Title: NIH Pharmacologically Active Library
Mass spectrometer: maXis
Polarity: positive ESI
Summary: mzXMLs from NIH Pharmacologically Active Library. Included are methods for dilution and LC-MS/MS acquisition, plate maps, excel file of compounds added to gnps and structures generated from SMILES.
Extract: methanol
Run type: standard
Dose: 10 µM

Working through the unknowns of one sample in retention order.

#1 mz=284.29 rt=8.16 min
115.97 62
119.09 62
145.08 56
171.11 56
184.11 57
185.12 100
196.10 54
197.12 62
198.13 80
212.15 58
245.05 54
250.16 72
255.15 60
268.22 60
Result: Best ion formula, uncertain: C18H38NO+.

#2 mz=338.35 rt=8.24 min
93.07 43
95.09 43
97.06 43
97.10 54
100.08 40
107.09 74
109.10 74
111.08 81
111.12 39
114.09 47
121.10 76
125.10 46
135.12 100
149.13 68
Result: A weak lead: FA 22:1 amide, C22H43NO, [M+H]+. Confidence 0.57.

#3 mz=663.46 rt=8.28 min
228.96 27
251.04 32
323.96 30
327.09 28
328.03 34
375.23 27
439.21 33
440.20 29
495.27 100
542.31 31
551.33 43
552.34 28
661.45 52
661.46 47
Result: The ion is C42H64O4P+. A better scan would help confirm this.

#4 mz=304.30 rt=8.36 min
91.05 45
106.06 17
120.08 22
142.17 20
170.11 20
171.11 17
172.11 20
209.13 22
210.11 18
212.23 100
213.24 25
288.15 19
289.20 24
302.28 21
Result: Best ion formula, uncertain: C21H38N+.

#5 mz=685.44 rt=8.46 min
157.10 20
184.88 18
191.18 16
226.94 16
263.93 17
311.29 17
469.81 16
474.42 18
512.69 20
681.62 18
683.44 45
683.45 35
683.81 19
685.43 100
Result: Best ion formula, uncertain: C42H63NaO4P+. This ion alone may not settle the call.

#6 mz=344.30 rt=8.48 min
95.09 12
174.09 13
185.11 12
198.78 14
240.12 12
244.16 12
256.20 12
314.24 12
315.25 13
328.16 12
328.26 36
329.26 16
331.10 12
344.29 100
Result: Best ion formula, uncertain: C23H38NO+. A better scan would help confirm this.

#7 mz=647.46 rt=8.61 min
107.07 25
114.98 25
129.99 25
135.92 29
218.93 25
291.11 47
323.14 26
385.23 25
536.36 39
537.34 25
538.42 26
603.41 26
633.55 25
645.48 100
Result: Best ion formula, uncertain: C42H64O3P+. A better scan would help confirm this.

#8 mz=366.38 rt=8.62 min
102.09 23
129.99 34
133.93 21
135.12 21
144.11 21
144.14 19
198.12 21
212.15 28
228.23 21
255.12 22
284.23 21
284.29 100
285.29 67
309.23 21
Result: Best ion formula, uncertain: C24H48NO+. A better scan would help confirm this.

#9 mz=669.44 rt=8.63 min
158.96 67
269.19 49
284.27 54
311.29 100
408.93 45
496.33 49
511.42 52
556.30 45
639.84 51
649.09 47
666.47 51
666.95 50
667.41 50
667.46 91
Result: Best ion formula, uncertain: C42H63NaO3P+. This ion alone may not settle the call.

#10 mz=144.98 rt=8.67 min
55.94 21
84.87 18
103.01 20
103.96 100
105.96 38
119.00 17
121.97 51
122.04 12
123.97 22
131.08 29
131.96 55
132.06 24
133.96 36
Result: Reads as inorganic or metal-containing ion. Confidence 0.80.

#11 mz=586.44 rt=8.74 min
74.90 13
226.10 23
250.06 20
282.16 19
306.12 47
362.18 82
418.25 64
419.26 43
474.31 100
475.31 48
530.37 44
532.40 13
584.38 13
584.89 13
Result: C36H61NO3P+; most likely C36H60NO3P as [M+H]+. No structure assigned. A better scan would help confirm this. Confidence 0.74.

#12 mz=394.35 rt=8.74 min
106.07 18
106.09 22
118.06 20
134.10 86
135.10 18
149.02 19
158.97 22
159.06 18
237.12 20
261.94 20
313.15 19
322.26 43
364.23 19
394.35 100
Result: Best ion formula, uncertain: C28H44N+. A better scan would help confirm this.

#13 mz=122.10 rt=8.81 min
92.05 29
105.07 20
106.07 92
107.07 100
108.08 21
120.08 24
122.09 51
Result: Tentatively N,N-Dimethylaniline, CN(C)c1ccccc1 (C8H11N, [M+H]+). Likely class: Pyridines and derivatives. Confidence 0.58.
Possible structures for C8H11N [M+H]+ (probability): N,N-Dimethylaniline, CN(C)c1ccccc1 0.58; 2,4,6-Trimethylpyridine, Cc1cc(C)nc(C)c1 0.05; other 0.37

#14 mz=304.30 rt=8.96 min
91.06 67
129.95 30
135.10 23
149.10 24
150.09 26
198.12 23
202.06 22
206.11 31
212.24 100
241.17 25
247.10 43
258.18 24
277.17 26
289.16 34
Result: Best ion formula, uncertain: C21H38N+. A better scan would help confirm this.

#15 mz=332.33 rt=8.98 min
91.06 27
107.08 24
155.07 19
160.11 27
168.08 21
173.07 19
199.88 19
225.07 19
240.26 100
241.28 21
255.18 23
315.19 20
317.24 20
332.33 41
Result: Best ion formula, uncertain: C23H42N+.

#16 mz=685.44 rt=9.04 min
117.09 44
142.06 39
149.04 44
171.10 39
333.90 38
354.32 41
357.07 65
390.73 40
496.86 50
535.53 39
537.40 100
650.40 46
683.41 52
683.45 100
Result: The ion is C42H63NaO4P+. This ion alone may not settle the call.

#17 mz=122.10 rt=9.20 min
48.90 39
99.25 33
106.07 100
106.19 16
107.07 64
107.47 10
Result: C8H12N+; most likely C8H11N as [M+H]+. No structure assigned. Confidence 0.93.
Possible structures for C8H11N [M+H]+ (probability): N,N-Dimethylaniline, CN(C)c1ccccc1 0.48; 2,4,6-Trimethylpyridine, Cc1cc(C)nc(C)c1 0.11; 4-ethenyl-2,2-dimethylpyrrole, C=CC1=CC(C)(C)N=C1 0.04; other 0.37
